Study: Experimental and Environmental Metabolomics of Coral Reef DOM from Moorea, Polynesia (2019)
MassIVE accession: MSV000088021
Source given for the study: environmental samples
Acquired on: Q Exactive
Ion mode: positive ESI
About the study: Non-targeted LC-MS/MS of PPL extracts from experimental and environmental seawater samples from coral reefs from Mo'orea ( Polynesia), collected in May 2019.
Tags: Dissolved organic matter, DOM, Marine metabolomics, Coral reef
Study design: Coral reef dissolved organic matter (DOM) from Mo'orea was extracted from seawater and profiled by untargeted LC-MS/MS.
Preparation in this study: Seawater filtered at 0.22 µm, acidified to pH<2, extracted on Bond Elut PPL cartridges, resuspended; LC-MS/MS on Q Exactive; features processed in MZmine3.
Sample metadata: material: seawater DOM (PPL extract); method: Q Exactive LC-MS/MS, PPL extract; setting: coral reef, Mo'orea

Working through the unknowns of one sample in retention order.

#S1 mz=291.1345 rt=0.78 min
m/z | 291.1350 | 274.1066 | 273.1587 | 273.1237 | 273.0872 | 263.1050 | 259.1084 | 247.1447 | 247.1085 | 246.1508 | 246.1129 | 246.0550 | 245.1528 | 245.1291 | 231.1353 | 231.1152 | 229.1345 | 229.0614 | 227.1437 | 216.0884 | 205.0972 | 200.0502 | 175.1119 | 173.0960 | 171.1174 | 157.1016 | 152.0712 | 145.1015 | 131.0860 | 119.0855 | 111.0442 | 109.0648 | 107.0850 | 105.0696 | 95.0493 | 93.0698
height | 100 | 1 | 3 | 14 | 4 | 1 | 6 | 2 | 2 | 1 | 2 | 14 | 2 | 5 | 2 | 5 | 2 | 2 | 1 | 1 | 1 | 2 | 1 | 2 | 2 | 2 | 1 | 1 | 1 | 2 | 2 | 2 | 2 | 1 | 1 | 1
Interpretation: Losses from the precursor: H2O to 273.1237, CH4O to 259.1084, CH3NO to 246.1129, CH2O2 to 245.1291. Ion formula C15H19N2O4+; adduct and structure open. A better scan would help confirm this. Confidence 0.91.

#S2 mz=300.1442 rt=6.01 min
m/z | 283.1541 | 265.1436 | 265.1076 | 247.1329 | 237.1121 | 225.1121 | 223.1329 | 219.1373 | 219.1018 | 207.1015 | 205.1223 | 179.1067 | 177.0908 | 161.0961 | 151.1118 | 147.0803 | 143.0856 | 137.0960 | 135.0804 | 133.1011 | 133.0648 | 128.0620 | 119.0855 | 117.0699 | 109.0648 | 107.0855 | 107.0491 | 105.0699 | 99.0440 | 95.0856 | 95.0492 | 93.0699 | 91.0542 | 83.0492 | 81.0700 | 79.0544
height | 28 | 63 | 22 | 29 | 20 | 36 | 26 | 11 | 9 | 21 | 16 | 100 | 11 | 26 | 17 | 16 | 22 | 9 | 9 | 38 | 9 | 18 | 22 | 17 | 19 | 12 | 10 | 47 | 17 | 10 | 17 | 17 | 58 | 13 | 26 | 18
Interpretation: Losses from the precursor: H2O + NH3 to 265.1076, C2H5NO2 to 225.1121. Best ion formula, uncertain: C14H22NO6+. Confidence 0.87.

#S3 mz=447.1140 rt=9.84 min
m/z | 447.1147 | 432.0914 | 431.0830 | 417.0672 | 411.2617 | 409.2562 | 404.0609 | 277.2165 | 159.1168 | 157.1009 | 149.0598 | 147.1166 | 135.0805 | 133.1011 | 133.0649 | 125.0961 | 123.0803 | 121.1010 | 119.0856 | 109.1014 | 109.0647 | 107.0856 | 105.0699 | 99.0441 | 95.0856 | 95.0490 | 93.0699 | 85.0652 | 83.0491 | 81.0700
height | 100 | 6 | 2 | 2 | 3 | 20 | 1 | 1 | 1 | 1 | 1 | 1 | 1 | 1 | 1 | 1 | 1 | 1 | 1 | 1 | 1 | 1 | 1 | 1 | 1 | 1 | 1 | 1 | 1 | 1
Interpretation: Low-mass fragments fit 107.0856 C8H11+, 93.0699 C7H9+. Formula: undetermined. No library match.

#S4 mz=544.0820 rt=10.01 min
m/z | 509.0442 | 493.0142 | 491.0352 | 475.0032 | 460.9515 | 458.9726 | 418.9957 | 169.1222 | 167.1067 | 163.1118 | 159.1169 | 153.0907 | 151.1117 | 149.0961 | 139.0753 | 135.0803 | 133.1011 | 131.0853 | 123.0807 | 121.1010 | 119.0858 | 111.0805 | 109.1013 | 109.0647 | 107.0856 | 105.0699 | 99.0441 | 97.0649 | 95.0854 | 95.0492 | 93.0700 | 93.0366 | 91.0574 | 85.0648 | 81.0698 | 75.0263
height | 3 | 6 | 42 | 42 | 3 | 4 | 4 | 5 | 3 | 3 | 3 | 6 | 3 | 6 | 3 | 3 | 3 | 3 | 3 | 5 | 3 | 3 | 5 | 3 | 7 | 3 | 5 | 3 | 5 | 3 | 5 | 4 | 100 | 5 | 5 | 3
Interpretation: Low-mass fragments fit 149.0961 C10H13O+, 107.0856 C8H11+, 93.0700 C7H9+, 85.0648 C5H9O+, 81.0698 C6H9+. Formula: undetermined. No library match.

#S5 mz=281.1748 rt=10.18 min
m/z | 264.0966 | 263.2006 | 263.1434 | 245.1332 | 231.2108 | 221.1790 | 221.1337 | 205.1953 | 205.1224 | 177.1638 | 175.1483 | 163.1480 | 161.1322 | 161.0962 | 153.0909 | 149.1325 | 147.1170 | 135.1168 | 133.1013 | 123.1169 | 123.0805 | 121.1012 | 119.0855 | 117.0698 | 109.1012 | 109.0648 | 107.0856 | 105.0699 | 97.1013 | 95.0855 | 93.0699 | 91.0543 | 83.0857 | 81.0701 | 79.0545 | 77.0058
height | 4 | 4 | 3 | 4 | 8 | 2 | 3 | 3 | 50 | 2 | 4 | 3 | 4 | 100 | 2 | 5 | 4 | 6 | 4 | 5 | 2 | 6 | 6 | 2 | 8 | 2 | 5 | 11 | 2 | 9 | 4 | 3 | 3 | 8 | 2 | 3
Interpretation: Likely formula C16H24O4 ([M+H]+, ion C16H25O4+). Confidence 0.89.

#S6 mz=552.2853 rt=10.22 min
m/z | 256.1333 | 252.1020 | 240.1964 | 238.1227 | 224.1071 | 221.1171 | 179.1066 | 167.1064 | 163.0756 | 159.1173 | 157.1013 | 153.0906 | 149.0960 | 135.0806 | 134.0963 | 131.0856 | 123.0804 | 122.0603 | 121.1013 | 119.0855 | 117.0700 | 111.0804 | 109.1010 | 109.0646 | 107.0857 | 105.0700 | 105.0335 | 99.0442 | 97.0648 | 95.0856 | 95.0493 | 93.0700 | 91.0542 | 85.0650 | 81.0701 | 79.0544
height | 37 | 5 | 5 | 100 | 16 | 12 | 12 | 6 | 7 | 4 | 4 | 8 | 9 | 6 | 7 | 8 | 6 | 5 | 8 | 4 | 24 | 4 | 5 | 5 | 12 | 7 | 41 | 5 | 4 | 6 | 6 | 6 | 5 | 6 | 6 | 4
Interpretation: Likely formula C34H34N2O4 ([M+NH4]+, ion C34H38N3O4+). Confidence 0.78.
Possible structures for C34H34N2O4 [M+NH4]+ (probability): O=C(NC(COC(=O)C(CCCc1ccccc1)NC(=O)c1ccccc1)Cc1ccccc1)c1ccccc1 (in silico) 0.14 | other 0.86

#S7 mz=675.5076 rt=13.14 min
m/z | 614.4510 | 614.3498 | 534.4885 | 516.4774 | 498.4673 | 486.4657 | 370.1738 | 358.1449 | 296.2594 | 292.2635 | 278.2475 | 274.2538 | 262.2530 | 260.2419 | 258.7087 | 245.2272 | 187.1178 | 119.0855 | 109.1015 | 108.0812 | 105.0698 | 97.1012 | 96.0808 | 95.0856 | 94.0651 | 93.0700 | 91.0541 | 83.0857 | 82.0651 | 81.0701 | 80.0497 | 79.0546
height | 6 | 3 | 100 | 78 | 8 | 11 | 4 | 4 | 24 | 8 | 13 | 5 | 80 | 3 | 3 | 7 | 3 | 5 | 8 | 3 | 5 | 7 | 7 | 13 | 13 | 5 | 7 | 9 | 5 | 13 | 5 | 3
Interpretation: Losses from the precursor: C2H8NO4P to 534.4885. Likely formula C36H71N2O7P ([M+H]+, ion C36H72N2O7P+). Likely class: Organic phosphoric acids and derivatives. Confidence 1.00.
